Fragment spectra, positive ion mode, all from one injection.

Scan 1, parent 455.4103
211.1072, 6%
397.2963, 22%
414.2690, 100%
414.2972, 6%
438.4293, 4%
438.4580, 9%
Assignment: Ion formula probably C28H55O4+. Another ion of the same compound would help confirm this. Some main peaks are unassigned, so the spectrum may be mixed. RT = 335 s

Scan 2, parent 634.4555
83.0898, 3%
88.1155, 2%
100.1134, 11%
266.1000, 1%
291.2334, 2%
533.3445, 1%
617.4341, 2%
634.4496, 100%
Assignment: Mass differences fit NH3 to 617.4341. Small ions: 100.1134 C6H14N+. RT = 335 s

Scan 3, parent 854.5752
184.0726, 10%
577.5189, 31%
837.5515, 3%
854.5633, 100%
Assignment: Ion formula probably C43H85NO13P+. Estimated probability 0.59. RT = 337 s.
Annotated peaks: 184.0726 C5H15NO4P+ | 577.5189 C37H69O4+ | 837.5515 C43H82O13P+

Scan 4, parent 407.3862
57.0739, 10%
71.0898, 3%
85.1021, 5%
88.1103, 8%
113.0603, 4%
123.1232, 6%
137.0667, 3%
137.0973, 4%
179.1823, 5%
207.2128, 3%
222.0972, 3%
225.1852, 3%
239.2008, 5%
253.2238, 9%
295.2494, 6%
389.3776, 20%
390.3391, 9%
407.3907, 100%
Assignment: Mass differences fit H2O to 389.3776. Small ions: 137.0973 C9H13O+, 85.1021 C6H13+. RT = 337 s

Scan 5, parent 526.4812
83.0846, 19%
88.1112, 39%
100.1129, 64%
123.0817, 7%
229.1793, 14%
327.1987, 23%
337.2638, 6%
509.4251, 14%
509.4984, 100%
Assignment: Small ions: 123.0817 C8H11O+, 100.1129 C6H14N+, 88.1112 C5H14N+, 83.0846 C6H11+. RT = 338 s

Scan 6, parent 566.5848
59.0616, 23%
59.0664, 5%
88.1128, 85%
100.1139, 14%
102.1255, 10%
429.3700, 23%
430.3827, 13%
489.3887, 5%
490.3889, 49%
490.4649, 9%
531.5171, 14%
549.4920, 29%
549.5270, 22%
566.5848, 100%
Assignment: Small ions: 88.1128 C5H14N+, 59.0616 C2H7N2+. RT = 340 s

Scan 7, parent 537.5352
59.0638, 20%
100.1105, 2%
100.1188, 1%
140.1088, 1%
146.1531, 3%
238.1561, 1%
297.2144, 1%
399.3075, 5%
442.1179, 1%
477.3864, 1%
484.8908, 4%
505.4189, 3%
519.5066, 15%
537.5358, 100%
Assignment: Ion formula probably C34H69N2O2+. Another ion of the same compound would help confirm this. RT = 343 s

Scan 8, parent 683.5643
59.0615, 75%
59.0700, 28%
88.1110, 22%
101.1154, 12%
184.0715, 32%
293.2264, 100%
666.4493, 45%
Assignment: Small ions: 88.1110 C5H14N+, 59.0615 C2H7N2+. RT = 344 s

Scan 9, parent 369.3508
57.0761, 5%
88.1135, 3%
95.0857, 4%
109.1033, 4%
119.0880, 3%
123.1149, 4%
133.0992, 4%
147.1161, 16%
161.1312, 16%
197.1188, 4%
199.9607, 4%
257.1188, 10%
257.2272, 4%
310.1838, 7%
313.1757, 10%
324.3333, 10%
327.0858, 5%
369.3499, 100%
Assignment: Ion formula probably C27H45+. Possibly formed in the source. RT = 348 s

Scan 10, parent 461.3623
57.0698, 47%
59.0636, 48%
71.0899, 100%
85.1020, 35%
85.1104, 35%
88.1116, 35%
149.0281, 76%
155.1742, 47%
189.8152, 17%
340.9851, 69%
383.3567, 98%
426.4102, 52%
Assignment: Small ions: 88.1116 C5H14N+, 85.1020 C6H13+, 57.0698 C4H9+. RT = 348 s

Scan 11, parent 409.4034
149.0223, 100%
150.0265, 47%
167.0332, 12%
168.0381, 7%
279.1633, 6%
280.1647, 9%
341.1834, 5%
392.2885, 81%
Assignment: Ion formula probably C27H53O2+. Another ion of the same compound would help confirm this. Some main peaks are unassigned, so the spectrum may be mixed. RT = 350 s

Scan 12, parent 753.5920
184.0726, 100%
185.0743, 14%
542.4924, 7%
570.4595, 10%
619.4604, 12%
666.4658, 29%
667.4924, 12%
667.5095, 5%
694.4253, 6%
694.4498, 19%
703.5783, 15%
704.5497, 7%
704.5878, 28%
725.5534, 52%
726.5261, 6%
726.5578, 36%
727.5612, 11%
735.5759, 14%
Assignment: Ion formula probably C43H82N2O6P+. A better scan would help confirm this. RT = 351 s

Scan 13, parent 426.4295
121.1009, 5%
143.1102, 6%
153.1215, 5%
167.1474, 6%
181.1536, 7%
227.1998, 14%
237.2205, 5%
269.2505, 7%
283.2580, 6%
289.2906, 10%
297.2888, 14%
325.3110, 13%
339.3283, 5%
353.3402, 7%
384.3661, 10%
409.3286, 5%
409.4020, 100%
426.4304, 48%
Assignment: Ion formula probably C27H56NO2+. Estimated probability 0.80. RT = 353 s.
Annotated peaks: 121.1009 C9H13+ | 227.1998 C14H27O2+ | 269.2505 C17H33O2+ | 325.3110 C21H41O2+ | 339.3283 C22H43O2+ | 353.3402 C23H45O2+ | 409.4020 C27H53O2+ | 426.4304 C27H56NO2+ precursor
Possible structures for C27H52O2 [M+NH4]+ (probability): 2,4,6-trimethyltetracos-2-enoic acid, CCCCCCCCCCCCCCCCCCC(C)CC(C)C=C(C)C(=O)O 34% | tetracosyl prop-2-enoate, C=CC(=O)OCCCCCCCCCCCCCCCCCCCCCCCC 8% | 2-decyltetradecyl prop-2-enoate, C=CC(=O)OCC(CCCCCCCCCC)CCCCCCCCCCCC 5% | not listed 53%

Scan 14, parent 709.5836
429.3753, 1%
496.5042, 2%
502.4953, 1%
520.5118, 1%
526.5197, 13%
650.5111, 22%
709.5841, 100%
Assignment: Mass differences fit C3H9N to 650.5111. Candidate ion formulas, none certain: C38H82N2O7P+, score 0.09. RT = 353 s

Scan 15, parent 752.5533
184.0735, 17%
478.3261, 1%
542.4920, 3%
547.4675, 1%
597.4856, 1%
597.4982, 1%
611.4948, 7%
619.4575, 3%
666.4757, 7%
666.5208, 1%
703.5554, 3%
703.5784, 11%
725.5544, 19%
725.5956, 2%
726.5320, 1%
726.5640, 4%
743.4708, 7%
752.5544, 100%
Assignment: Candidate ion formulas, none certain: C43H79NO7P+, score 0.09. RT = 353 s

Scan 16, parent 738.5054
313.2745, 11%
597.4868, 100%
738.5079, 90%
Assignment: Ion formula C41H73NO8P+; adduct and structure open. RT = 355 s

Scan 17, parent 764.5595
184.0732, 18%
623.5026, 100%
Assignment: A weak lead: HexCer 36:2;O3, C42H79NO9, [M+Na]+. Another ion of the same compound would help confirm this. Estimated probability 0.67. RT = 361 s

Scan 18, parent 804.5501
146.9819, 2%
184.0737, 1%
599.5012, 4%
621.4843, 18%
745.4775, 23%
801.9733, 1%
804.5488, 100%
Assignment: Ion C44H80NNaO8P+, likely [M+Na]+ of C44H80NO8P; structure open. Likely class: Glycerophospholipids. Estimated probability 0.74. RT = 361 s.
Annotated peaks: 146.9819 C2H5NaO4P+ | 745.4775 C41H71NaO8P+ | 804.5488 C44H80NNaO8P+ precursor

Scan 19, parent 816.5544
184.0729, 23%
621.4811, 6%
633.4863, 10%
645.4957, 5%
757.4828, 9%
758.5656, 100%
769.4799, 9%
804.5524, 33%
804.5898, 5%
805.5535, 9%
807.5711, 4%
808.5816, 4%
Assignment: Ion formula probably C45H80NNaO8P+. RT = 364 s

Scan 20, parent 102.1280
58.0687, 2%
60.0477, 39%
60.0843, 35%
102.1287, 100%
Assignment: Ion formula probably C6H16N+. RT = 404 s

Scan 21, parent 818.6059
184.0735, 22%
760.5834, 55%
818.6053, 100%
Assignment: Likely the lipid PC O-40:7 (C48H84NO7P, [M+H]+). Estimated probability 0.82. RT = 406 s.
Annotated peaks: 184.0735 C5H15NO4P+ | 818.6053 C48H85NO7P+ precursor

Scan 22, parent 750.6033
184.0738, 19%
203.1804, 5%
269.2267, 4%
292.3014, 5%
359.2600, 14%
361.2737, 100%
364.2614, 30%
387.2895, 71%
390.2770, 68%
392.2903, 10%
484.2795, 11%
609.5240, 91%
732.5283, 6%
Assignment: A weak lead: PE O-36:0;O, C41H84NO8P, [M+H]+. Estimated probability 0.60. RT = 407 s.
Annotated peaks: 184.0738 C5H15NO4P+ | 203.1804 C15H23+ | 269.2267 C20H29+ | 292.3014 C20H38N+ | 359.2600 C23H35O3+ | 361.2737 C23H37O3+ | 387.2895 C25H39O3+ | 392.2903 C20H43NO4P+ | 609.5240 C34H74O6P+

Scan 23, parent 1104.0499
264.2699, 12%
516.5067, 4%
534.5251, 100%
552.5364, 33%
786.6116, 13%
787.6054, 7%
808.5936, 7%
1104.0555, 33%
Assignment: Ion formula probably C70H139N2O6+. Some main peaks are unassigned, so the spectrum may be mixed. RT = 431 s

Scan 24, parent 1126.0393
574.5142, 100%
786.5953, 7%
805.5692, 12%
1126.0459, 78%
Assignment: Ion formula probably C70H138N2NaO6+. Another ion of the same compound would help confirm this. Some main peaks are unassigned, so the spectrum may be mixed. RT = 431 s

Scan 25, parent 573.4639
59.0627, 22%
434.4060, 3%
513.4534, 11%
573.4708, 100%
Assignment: Ion formula probably C35H66KO3+. Another ion of the same compound would help confirm this. RT = 437 s

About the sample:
Organism or sample type: Mus musculus
Sample: material: plasma; health: diabetic; genotype: db/db; enos background: +/+
Study: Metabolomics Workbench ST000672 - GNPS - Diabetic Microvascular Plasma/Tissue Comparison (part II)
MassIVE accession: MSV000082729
